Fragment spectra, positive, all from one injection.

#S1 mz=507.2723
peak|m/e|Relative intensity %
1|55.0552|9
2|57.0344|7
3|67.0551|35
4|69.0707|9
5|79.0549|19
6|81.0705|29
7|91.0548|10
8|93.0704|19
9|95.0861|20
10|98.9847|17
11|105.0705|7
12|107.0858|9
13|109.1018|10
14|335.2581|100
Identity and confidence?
Probably LPG 18:3, C24H43O9P, as [M+H]+. Energy setting: 27.5.
Peak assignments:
335.2581 = C21H35O3+
109.1018 = C8H13+
107.0858 = C8H11+
105.0705 = C8H9+
98.9847 = H4O4P+
95.0861 = C7H11+
93.0704 = C7H9+
91.0548 = C7H7+
81.0705 = C6H9+
79.0549 = C6H7+
69.0707 = C5H9+
67.0551 = C5H7+
57.0344 = C3H5O+
55.0552 = C4H7+

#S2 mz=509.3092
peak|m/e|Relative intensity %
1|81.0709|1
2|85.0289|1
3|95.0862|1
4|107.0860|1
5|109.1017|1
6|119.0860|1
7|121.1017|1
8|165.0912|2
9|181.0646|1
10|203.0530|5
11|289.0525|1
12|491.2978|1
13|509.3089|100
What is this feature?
Tentative composition C26H46NaO8+. Likely class: Prenol lipids. Energy setting: 27.5.
Peak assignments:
509.3089 = C26H46NaO8+ precursor
491.2978 = C26H44NaO7+ loss of H2O
203.0530 = C6H12NaO6+
181.0646 = C13H9O+
165.0912 = C10H13O2+
121.1017 = C9H13+
119.0860 = C9H11+
109.1017 = C8H13+
107.0860 = C8H11+
95.0862 = C7H11+
85.0289 = C4H5O2+
81.0709 = C6H9+

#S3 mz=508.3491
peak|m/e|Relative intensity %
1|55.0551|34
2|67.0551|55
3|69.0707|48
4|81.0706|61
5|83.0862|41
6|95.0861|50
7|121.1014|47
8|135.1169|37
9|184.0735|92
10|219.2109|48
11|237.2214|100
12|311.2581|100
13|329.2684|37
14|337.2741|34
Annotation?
Small ions: 135.1169 C10H15+, 121.1014 C9H13+, 95.0861 C7H11+. Energy setting: 27.5.

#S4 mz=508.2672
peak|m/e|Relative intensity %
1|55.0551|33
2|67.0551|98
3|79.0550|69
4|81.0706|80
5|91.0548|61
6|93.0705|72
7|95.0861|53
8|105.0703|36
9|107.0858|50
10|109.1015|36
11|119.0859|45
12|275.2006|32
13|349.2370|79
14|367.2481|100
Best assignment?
Neutral losses: C2H8NO4P to 367.2481. Small ions: 119.0859 C9H11+, 109.1015 C8H13+, 107.0858 C8H11+, 105.0703 C8H9+, 95.0861 C7H11+, 93.0705 C7H9+, 91.0548 C7H7+. Energy setting: 27.5.

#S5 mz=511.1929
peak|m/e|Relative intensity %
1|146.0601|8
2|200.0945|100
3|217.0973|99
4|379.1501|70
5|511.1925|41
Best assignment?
Tentative formulas, best first: C23H31N2O11+, score 0.49. Neutral losses: C5H8O4 to 379.1501. Energy setting: 27.5.

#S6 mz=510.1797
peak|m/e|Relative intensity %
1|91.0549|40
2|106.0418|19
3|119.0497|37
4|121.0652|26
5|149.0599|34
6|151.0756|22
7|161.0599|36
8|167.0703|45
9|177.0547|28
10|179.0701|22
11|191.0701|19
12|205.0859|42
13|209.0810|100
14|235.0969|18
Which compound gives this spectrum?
Tentative composition C24H32NO9S+. Energy setting: 27.5.
Peak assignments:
235.0969 = C13H15O4+
209.0810 = C11H13O4+
205.0859 = C12H13O3+
191.0701 = C11H11O3+
179.0701 = C10H11O3+
177.0547 = C10H9O3+
167.0703 = C9H11O3+
161.0599 = C10H9O2+
151.0756 = C9H11O2+
149.0599 = C9H9O2+
121.0652 = C8H9O+
119.0497 = C8H7O+
106.0418 = C7H6O+•
91.0549 = C7H7+

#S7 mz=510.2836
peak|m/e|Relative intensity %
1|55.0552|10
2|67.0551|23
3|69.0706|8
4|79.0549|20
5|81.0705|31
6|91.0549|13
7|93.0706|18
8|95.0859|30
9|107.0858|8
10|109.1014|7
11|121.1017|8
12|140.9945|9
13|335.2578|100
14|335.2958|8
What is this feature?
Small ions: 121.1017 C9H13+, 109.1014 C8H13+, 107.0858 C8H11+, 95.0859 C7H11+. Energy setting: 27.5.

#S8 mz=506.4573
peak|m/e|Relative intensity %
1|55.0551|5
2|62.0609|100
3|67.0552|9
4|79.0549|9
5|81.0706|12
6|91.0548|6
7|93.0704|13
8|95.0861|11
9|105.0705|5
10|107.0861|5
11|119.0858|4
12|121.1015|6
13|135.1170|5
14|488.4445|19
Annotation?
A weak lead: NAE 30:3;O, C32H59NO3, [M+H]+. Energy setting: 27.5.
Peak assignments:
135.1170 = C10H15+
121.1015 = C9H13+
119.0858 = C9H11+
107.0861 = C8H11+
105.0705 = C8H9+
95.0861 = C7H11+
93.0704 = C7H9+
91.0548 = C7H7+
81.0706 = C6H9+
79.0549 = C6H7+
67.0552 = C5H7+
62.0609 = C2H8NO+
55.0551 = C4H7+

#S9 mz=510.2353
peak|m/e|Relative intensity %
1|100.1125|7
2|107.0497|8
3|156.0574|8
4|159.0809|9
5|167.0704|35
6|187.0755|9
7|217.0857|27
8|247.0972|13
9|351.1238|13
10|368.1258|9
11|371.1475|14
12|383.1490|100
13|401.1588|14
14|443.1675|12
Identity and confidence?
Small ions: 107.0497 C7H7O+, 100.1125 C6H14N+. Energy setting: 27.5.

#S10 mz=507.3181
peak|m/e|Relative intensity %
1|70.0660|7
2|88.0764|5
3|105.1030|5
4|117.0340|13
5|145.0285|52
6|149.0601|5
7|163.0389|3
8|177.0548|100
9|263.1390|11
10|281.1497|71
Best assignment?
Tentative formulas, best first: C26H43N4O6+, score 0.17. Energy setting: 27.5.

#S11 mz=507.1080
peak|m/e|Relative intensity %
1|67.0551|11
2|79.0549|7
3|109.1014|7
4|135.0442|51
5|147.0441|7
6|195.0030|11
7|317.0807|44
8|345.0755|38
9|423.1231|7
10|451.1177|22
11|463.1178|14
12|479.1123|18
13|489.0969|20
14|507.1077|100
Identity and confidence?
C30H19O8+; most likely C30H18O8 as [M+H]+. No structure assigned. Energy setting: 27.5.
Peak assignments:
507.1077 = C30H19O8+ precursor
489.0969 = C30H17O7+ loss of H2O
479.1123 = C29H19O7+ loss of CO
463.1178 = C29H19O6+ loss of CO2
451.1177 = C28H19O6+ loss of C2O2
423.1231 = C27H19O5+ loss of C3O3
345.0755 = C21H13O5+
317.0807 = C20H13O4+
147.0441 = C9H7O2+
135.0442 = C8H7O2+
79.0549 = C6H7+
Ranked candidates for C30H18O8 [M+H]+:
5,5'-Bisoranjidiol, Cc1ccc2c(c1O)C(=O)c1ccc(O)c(-c3c(O)ccc4c3C(=O)c3ccc(C)c(O)c3C4=O)c1C2=O, p=31%
Cc1cc(O)c2c(c1)C(=O)c1ccc(-c3c(C)cc(O)c4c3C(=O)c3cccc(O)c3C4=O)c(O)c1C2=O, p=16%
Dianhydrorugulosin, Cc1cc(O)c2c(c1)C(=O)c1c(-c3ccc(O)c4c3C(=O)c3cc(C)cc(O)c3C4=O)ccc(O)c1C2=O, p=9%
Microcarpin, Cc1cc(O)c2c(c1)C(=O)c1ccc(-c3c(C)cc4c(c3O)C(=O)c3c(O)cccc3C4=O)c(O)c1C2=O, p=7%
other, p=37%

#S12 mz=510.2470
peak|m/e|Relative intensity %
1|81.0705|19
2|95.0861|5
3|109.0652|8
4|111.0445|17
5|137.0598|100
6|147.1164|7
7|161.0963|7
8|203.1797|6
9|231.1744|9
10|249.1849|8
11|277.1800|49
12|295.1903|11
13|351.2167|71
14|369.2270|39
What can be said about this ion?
Tentative formulas, best first: C22H41NO10P+, score 0.22. Small ions: 111.0445 C6H7O2+, 109.0652 C7H9O+, 95.0861 C7H11+. Energy setting: 27.5.

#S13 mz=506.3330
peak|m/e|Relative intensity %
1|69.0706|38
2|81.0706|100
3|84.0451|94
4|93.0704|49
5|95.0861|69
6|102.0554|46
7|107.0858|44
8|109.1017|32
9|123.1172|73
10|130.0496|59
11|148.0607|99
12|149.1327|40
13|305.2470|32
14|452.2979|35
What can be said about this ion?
C25H48NO9+; most likely C25H47NO9 as [M+H]+. No structure assigned. Likely class: Carboxylic acids and derivatives. Energy setting: 27.5.
Peak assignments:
149.1327 = C11H17+
148.0607 = C5H10NO4+
130.0496 = C5H8NO3+
123.1172 = C9H15+
109.1017 = C8H13+
107.0858 = C8H11+
102.0554 = C4H8NO2+
95.0861 = C7H11+
93.0704 = C7H9+
84.0451 = C4H6NO+
81.0706 = C6H9+
69.0706 = C5H9+

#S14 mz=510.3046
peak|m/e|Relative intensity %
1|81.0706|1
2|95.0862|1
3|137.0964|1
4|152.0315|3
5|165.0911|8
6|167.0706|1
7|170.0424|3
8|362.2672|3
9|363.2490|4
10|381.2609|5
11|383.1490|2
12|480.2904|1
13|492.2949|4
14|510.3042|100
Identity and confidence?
Neutral losses: H2O to 492.2949. Small ions: 167.0706 C9H11O3+, 137.0964 C9H13O+. Energy setting: 27.5.

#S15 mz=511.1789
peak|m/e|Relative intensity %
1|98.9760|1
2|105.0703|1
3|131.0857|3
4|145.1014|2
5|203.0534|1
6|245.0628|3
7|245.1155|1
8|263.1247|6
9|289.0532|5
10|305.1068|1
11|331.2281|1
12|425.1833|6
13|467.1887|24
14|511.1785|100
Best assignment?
C22H32NaO12+; most likely C22H32O12 as [M+Na]+. No structure assigned. Energy setting: 27.5.
Peak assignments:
511.1785 = C22H32NaO12+ precursor
467.1887 = C21H32NaO10+ loss of CO2
289.0532 = C9H14NaO9+
245.1155 = C13H18NaO3+
245.0628 = C8H14NaO7+
203.0534 = C6H12NaO6+
145.1014 = C11H13+
131.0857 = C10H11+
105.0703 = C8H9+

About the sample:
Study organism: Sagittaria trifolia
Instrument: Q Exactive
Data set: Reference metabolome of Sagittaria trifolia, several tissues, redundant spectra removed
